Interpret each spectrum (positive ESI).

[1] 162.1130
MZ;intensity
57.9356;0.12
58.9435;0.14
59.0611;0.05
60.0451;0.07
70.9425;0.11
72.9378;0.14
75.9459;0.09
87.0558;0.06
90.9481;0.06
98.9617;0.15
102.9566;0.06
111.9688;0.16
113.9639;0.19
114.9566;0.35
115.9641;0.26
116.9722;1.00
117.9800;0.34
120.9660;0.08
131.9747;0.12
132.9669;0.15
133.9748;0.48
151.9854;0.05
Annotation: Ion formula probably C7H16NO3+. A better scan would help confirm this. Much of the strong signal is not assigned to this ion. Retention time: 0.2 min.

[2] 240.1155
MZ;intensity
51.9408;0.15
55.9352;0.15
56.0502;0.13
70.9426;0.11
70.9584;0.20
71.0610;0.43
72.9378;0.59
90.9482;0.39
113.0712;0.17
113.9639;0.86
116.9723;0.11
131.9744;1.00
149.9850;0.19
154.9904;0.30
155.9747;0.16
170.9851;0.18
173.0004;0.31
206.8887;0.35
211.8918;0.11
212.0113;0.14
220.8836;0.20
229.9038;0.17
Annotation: Reads as iron adduct ion (FeC10H22N3+). Confidence 0.87. Retention time: 0.2 min.

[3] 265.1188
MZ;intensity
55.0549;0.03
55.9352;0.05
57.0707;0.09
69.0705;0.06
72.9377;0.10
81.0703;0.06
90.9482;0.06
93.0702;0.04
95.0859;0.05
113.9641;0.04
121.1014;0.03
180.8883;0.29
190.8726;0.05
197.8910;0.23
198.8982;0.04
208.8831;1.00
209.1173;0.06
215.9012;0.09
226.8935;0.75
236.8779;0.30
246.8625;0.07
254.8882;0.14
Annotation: Likely inorganic or metal-containing ion. Confidence 0.80. Retention time: 0.2 min.

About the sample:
Acquired on: Q Exactive Plus
Study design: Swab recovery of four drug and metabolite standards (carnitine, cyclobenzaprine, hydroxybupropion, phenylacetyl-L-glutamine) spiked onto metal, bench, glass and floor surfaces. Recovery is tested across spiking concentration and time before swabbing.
Run details: material: mix of six standards; run type: standard
Title: Swabbing Project Massive Documents data
Tags: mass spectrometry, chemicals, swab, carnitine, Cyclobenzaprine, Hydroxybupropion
